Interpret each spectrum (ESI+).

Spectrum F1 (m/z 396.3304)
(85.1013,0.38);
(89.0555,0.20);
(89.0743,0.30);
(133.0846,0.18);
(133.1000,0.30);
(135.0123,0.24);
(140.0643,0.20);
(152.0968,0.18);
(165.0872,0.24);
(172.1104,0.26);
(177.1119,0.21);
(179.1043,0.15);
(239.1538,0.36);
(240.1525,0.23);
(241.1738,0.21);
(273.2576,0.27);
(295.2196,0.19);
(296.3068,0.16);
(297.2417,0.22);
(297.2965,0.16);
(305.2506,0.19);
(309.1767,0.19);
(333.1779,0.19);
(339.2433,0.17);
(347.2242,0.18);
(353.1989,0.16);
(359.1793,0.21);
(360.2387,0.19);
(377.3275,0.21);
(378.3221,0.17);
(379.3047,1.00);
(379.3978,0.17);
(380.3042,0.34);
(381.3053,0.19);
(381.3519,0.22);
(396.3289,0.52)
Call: Neutral losses: NH3 to 379.3047. Low-mass fragments fit 85.1013 C6H13+. No confident formula. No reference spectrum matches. Eluted at 6.1 min.

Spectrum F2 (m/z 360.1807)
(81.0408,0.02);
(86.1161,0.02);
(105.0343,0.23) <C7H5O+>;
(105.0684,0.02);
(106.0386,0.03);
(114.8894,0.01);
(124.9957,0.02);
(151.8175,0.02);
(151.9841,0.02);
(157.0996,0.02);
(161.0964,0.02);
(163.0759,1.00) <C10H11O2+ (loss of C10H15NO3)>;
(164.0770,0.18);
(164.1203,0.02);
(165.0803,0.03);
(173.1317,0.01);
(192.1711,0.02);
(205.1964,0.02);
(217.1434,0.02);
(261.2276,0.02);
(262.2858,0.02);
(263.9561,0.02);
(267.2055,0.02);
(280.9248,0.01);
(287.1429,0.02);
(296.2897,0.01);
(297.3103,0.02);
(301.1618,0.01);
(307.2120,0.02);
(307.2364,0.02);
(323.1739,0.02);
(323.2668,0.02);
(339.1958,0.02);
(343.2020,0.01);
(344.1558,0.01);
(345.2589,0.01)
Call: Ion formula C20H26NO5+; adduct and structure open. A better scan would help confirm this. Eluted at 6.1 min.

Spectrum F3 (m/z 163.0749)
(84.9652,0.15);
(95.0901,0.10);
(104.9401,0.05);
(105.0333,0.46) <C7H5O+ (loss of C3H6O)>;
(105.0557,0.10);
(105.0705,0.12) <C8H9+ (loss of C2H2O2)>;
(105.1357,0.06);
(106.0406,0.14);
(125.9867,0.09);
(143.9930,0.11);
(163.0749,1.00) <C10H11O2+ (precursor)>
Call: Best ion formula, uncertain: C10H11O2+. Eluted at 6.1 min.
Candidates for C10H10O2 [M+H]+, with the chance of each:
  3-oxatricyclo[5.2.1.01,5]dec-8-en-2-ylidenemethanone, O=C=C1OCC2CC3C=CC12C3: 0.22
  Benzoylacetone, CC(=O)CC(=O)c1ccccc1: 0.11
  1-(7-methoxycyclohepta-1,3,4,6-tetraen-1-yl)ethanone, COC1=CC=C=CC=C1C(C)=O: 0.10
  Allyl benzoate, C=CCOC(=O)c1ccccc1: 0.08
  not listed: 0.49

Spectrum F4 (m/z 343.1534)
(77.0380,0.03);
(93.0675,0.03);
(95.0882,0.03);
(98.1028,0.03);
(103.0346,0.02);
(105.0340,0.19) <C7H5O+>;
(106.0364,0.05);
(109.0982,0.02);
(117.0688,0.02);
(130.1666,0.02);
(132.0628,0.03);
(141.8391,0.03);
(161.9124,0.02);
(163.0764,1.00) <C10H11O2+ (loss of C10H12O3)>;
(163.9119,0.02);
(164.0086,0.02);
(164.0778,0.11);
(164.1079,0.04);
(165.0835,0.03);
(178.0816,0.02);
(183.2061,0.02);
(196.1015,0.02);
(205.1907,0.02);
(233.2290,0.03);
(245.2413,0.02);
(246.2292,0.03);
(259.2041,0.02);
(269.1719,0.03);
(293.1500,0.03);
(296.2282,0.02);
(296.3000,0.02);
(312.1657,0.03);
(314.1639,0.02);
(315.2221,0.02);
(316.9395,0.02);
(320.7377,0.03)
Call: Tentatively Di(propylene glycol) dibenzoate, CC(COCC(C)OC(=O)c1ccccc1)OC(=O)c1ccccc1 (C20H22O5, [M+H]+). A better scan would help confirm this. Eluted at 6.1 min.
Candidates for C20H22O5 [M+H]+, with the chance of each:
  Di(propylene glycol) dibenzoate, CC(COCC(C)OC(=O)c1ccccc1)OC(=O)c1ccccc1: 0.56
  2-(2-benzoyloxypropoxy)propyl benzoate, CC(COC(=O)c1ccccc1)OCC(C)OC(=O)c1ccccc1: 0.07
  3-(3-benzoyloxypropoxy)propyl benzoate, O=C(OCCCOCCCOC(=O)c1ccccc1)c1ccccc1: 0.05
  not listed: 0.32

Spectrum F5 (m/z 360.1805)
(105.0351,0.19);
(105.0552,0.02);
(106.0355,0.02);
(109.1023,0.02);
(121.1037,0.03);
(149.0113,0.02);
(163.0758,1.00) <C10H11O2+ (loss of C10H15NO3)>;
(163.1695,0.01);
(164.0794,0.12);
(165.0822,0.02);
(165.1741,0.01);
(173.9776,0.02);
(174.8256,0.02);
(194.1272,0.03);
(213.1835,0.03);
(246.2573,0.03);
(251.2519,0.02);
(261.2405,0.03);
(277.2232,0.02);
(279.1218,0.02);
(281.2096,0.02);
(295.1719,0.01);
(307.2573,0.02);
(315.2167,0.02);
(318.8925,0.02);
(325.2648,0.02);
(326.2331,0.01);
(333.9151,0.01);
(341.7562,0.01);
(343.1486,0.02);
(343.2491,0.02);
(344.2672,0.01);
(358.2489,0.02)
Call: Ion formula C20H26NO5+; adduct and structure open. A better scan would help confirm this. Eluted at 6.1 min.

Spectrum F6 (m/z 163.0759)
(100.8947,0.14);
(105.0341,0.45) <C7H5O+ (loss of C3H6O)>;
(120.9790,0.16);
(121.0271,0.25) <C7H5O2+ (loss of C3H6)>;
(135.0424,0.22) <C8H7O2+ (loss of C2H4)>;
(136.1211,0.16);
(143.9946,0.10);
(163.0760,1.00) <C10H11O2+ (precursor)>
Call: Best ion formula, uncertain: C10H11O2+. Eluted at 6.1 min.
Candidates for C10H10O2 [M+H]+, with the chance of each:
  1-(7-oxabicyclo[4.1.0]hepta-1,3,5-trien-2-yl)butan-1-one, CCCC(=O)c1cccc2c1O2: 0.20
  2,3-dihydro-1,6-benzodioxocine, C1=COc2ccccc2OCC1: 0.05
  Benzoylacetone, CC(=O)CC(=O)c1ccccc1: 0.04
  Allyl benzoate, C=CCOC(=O)c1ccccc1: 0.04
  not listed: 0.67

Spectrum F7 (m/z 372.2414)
(80.9459,0.08);
(85.1011,0.10) <C6H13+>;
(89.0579,0.11);
(99.0799,0.13) <C6H11O+>;
(99.1166,0.11) <C7H15+>;
(105.0684,0.22) <C8H9+>;
(107.0706,1.00) <C4H11O3+>;
(108.0749,0.10);
(135.1117,0.10);
(169.0778,0.10);
(187.0265,0.44) <C4H11O6S+ (loss of C12H27N)>;
(188.0242,0.10);
(189.0221,0.13);
(191.0072,0.08);
(205.0385,0.13);
(207.8676,0.14);
(214.2268,0.09);
(223.1278,0.12);
(275.0582,0.08);
(275.2591,0.95) <C16H35O3+ (loss of H3NO3S)>;
(275.9590,0.09);
(276.2630,0.20);
(276.3141,0.17);
(277.9009,0.12);
(288.9311,0.08);
(290.2606,0.09);
(291.2267,0.10);
(292.2863,0.09);
(293.2794,0.08);
(315.9988,0.08);
(336.3206,0.09);
(337.2071,0.09) <C16H33O5S+ (loss of H2O + NH3)>;
(353.2619,0.09);
(355.2142,0.41) <C16H35O6S+ (loss of NH3)>;
(356.2130,0.09) <C15H34NO6S+ (loss of CH4)>;
(357.3094,0.10)
Call: [M+NH4]+ of C16H34O6S; a weak lead is 2-(2-dodecoxyethoxy)ethyl hydrogen sulfate, CCCCCCCCCCCCOCCOCCOS(=O)(=O)O or something close to it. Likely class: Organic sulfuric acids and derivatives. A better scan would help confirm this. Eluted at 6.2 min.
Candidates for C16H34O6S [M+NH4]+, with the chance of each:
  2-(2-dodecoxyethoxy)ethyl hydrogen sulfate, CCCCCCCCCCCCOCCOCCOS(=O)(=O)O: 0.62
  not listed: 0.38

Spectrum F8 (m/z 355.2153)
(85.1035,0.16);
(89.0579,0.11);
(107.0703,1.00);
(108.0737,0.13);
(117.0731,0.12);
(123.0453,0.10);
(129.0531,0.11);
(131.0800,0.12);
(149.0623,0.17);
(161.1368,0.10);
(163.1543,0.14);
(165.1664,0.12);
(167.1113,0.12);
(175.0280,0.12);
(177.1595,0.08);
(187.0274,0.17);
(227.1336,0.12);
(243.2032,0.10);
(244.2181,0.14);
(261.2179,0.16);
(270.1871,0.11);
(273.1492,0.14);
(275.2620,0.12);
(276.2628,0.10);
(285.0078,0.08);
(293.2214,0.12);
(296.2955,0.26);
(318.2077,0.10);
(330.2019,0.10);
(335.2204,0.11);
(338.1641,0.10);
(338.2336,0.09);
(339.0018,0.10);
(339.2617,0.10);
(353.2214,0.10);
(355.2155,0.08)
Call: Best ion formula, uncertain: C16H35O6S+. A better scan would help confirm this. Eluted at 6.2 min.

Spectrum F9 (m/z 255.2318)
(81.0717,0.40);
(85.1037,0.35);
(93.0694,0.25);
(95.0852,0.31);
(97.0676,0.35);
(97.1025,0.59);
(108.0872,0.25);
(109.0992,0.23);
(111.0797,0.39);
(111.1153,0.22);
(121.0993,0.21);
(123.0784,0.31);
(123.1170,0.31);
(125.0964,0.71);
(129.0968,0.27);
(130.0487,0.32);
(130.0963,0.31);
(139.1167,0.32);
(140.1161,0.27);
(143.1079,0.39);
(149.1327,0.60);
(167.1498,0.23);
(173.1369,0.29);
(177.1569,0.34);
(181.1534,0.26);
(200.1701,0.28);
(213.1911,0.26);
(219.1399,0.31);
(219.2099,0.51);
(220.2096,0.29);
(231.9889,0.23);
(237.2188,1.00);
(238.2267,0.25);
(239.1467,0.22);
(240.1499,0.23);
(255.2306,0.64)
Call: Ion formula C16H31O2+; adduct and structure open. Some main peaks are unassigned, so the spectrum may be mixed. Eluted at 6.2 min.

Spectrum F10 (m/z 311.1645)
(83.0484,0.03);
(85.0660,0.05) <C5H9O+>;
(92.0271,0.03);
(95.0494,0.03);
(95.0862,0.03);
(107.0542,0.03);
(115.1132,0.02);
(125.1379,0.04);
(133.0950,0.03);
(134.8414,0.02);
(135.0448,1.00) <C8H7O2+ methylenedioxybenzyl or methoxybenzoyl>;
(136.0486,0.16);
(136.9014,0.03);
(137.0061,0.02);
(137.1155,0.02);
(148.0833,0.03);
(149.1326,0.04) <C11H17+ (loss of C9H6O3)>;
(151.1128,0.04);
(161.0967,0.49) <C11H13O+ (piece *C(=O)c1ccc(C(C)(C)C)cc1)>;
(162.1009,0.08);
(175.1490,0.02);
(193.1617,0.03);
(198.8615,0.03);
(203.1030,0.03);
(237.1219,0.04);
(237.9400,0.03);
(245.1852,0.08);
(273.9151,0.02);
(277.2136,0.04);
(287.9383,0.03);
(291.1900,0.03);
(294.0934,0.04);
(295.2248,0.06);
(296.2417,0.03);
(304.8297,0.04);
(311.1644,0.23) <C20H23O3+ (precursor)>
Call: Likely Avobenzone, COc1ccc(C(=O)CC(=O)c2ccc(C(C)(C)C)cc2)cc1 (C20H22O3, [M+H]+). Likely class: Linear 1,3-diarylpropanoids. A better scan would help confirm this. Eluted at 6.2 min.
Candidates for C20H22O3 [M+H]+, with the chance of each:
  Avobenzone, COc1ccc(C(=O)CC(=O)c2ccc(C(C)(C)C)cc2)cc1: 0.80
  not listed: 0.20

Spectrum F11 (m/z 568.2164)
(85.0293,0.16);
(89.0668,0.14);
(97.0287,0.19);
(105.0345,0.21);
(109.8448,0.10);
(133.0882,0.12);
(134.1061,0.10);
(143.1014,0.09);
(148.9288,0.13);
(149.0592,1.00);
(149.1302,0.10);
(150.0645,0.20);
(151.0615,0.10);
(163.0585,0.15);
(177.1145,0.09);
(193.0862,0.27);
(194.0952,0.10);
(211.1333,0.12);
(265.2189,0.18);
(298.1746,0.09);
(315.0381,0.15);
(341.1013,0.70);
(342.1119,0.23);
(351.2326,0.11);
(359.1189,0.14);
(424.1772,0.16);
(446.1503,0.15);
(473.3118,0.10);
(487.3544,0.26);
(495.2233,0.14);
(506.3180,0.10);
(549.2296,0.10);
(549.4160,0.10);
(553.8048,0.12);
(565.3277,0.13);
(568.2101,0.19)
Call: Low-mass fragments fit 85.0293 C4H5O2+. Candidate ion formulas, none certain: C28H35NNaO10+ (score 0.08, explains 78%). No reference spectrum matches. Eluted at 6.2 min.

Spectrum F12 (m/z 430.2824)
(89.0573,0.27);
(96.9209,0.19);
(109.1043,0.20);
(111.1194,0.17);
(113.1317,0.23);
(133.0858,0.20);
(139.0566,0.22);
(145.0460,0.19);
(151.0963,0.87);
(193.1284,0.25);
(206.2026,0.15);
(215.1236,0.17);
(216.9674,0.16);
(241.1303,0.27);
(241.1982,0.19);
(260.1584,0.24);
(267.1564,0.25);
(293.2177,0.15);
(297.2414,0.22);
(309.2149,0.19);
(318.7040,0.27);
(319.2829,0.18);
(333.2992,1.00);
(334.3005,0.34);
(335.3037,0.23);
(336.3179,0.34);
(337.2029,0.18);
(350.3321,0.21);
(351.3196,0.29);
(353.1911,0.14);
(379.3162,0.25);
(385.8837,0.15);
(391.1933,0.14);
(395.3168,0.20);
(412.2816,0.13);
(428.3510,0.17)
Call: Ion formula C19H44NO7S+; adduct and structure open. A better scan would help confirm this. Eluted at 6.2 min.

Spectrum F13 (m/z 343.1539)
(76.0986,0.04);
(77.0397,0.03);
(90.8959,0.02);
(91.0533,0.03);
(105.0346,0.31) <C7H5O+>;
(105.0847,0.02);
(106.0388,0.07);
(107.0404,0.04);
(111.8919,0.03);
(128.0906,0.02);
(131.9553,0.03);
(132.0718,0.02);
(162.8521,0.02);
(162.9689,0.02);
(163.0755,1.00) <C10H11O2+ (loss of C10H12O3)>;
(163.1491,0.01);
(163.1694,0.01);
(164.0788,0.12);
(164.8522,0.01);
(165.0488,0.03);
(165.0765,0.04);
(181.0945,0.03);
(189.1653,0.03);
(196.1766,0.04);
(218.8692,0.01);
(245.2443,0.03);
(262.2727,0.03);
(264.2467,0.03);
(279.1880,0.02);
(296.2948,0.04);
(303.2386,0.03);
(307.2397,0.01);
(327.1945,0.04);
(327.2390,0.01);
(327.2822,0.02);
(341.3592,0.03)
Call: [M+H]+ of C20H22O5; probably Di(propylene glycol) dibenzoate, CC(COCC(C)OC(=O)c1ccccc1)OC(=O)c1ccccc1 or a near isomer. A better scan would help confirm this. Eluted at 6.3 min.
Candidates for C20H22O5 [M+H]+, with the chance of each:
  Di(propylene glycol) dibenzoate, CC(COCC(C)OC(=O)c1ccccc1)OC(=O)c1ccccc1: 0.47
  2-(2-benzoyloxypropoxy)propyl benzoate, CC(COC(=O)c1ccccc1)OCC(C)OC(=O)c1ccccc1: 0.05
  3-(3-benzoyloxypropoxy)propyl benzoate, O=C(OCCCOCCCOC(=O)c1ccccc1)c1ccccc1: 0.05
  not listed: 0.43

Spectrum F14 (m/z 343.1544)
(76.0831,0.01);
(105.0343,0.25) <C7H5O+>;
(106.0366,0.01);
(149.1448,0.01);
(163.0757,1.00) <C10H11O2+ (loss of C10H12O3)>;
(164.0787,0.14)
Call: Tentatively Di(propylene glycol) dibenzoate, CC(COCC(C)OC(=O)c1ccccc1)OC(=O)c1ccccc1 (C20H22O5, [M+H]+). Likely class: Benzene and substituted derivatives. Eluted at 6.3 min.
Candidates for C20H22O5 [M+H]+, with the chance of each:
  Di(propylene glycol) dibenzoate, CC(COCC(C)OC(=O)c1ccccc1)OC(=O)c1ccccc1: 0.61
  2-(2-benzoyloxypropoxy)propyl benzoate, CC(COC(=O)c1ccccc1)OCC(C)OC(=O)c1ccccc1: 0.11
  3-(3-benzoyloxypropoxy)propyl benzoate, O=C(OCCCOCCCOC(=O)c1ccccc1)c1ccccc1: 0.10
  2-(1-benzoyloxypropan-2-yloxy)propyl benzoate, CC(COC(=O)c1ccccc1)OC(C)COC(=O)c1ccccc1: 0.09
  not listed: 0.09

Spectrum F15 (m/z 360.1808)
(105.0347,0.16) <C7H5O+>;
(106.0373,0.02);
(163.0762,1.00) <C10H11O2+ (loss of C10H15NO3)>;
(164.0786,0.12);
(165.0777,0.01);
(343.1542,0.02)
Call: Tentatively Di(propylene glycol) dibenzoate, CC(COCC(C)OC(=O)c1ccccc1)OC(=O)c1ccccc1 (C20H22O5, [M+NH4]+). Likely class: Benzene and substituted derivatives. Eluted at 6.3 min.
Candidates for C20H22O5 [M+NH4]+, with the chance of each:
  Di(propylene glycol) dibenzoate, CC(COCC(C)OC(=O)c1ccccc1)OC(=O)c1ccccc1: 0.63
  2-(2-benzoyloxypropoxy)propyl benzoate, CC(COC(=O)c1ccccc1)OCC(C)OC(=O)c1ccccc1: 0.14
  2-(1-benzoyloxypropan-2-yloxy)propyl benzoate, CC(COC(=O)c1ccccc1)OC(C)COC(=O)c1ccccc1: 0.06
  3-(3-benzoyloxypropoxy)propyl benzoate, O=C(OCCCOCCCOC(=O)c1ccccc1)c1ccccc1: 0.04
  not listed: 0.13

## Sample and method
Organism or sample type: Homo sapiens
Instrument: maXis
Sample: material: skin swab, Face; clinical group: healthy; treatment: common beauty products applied; method: C18 positive ESI, maXis Q-TOF; time: week 5.5
Title: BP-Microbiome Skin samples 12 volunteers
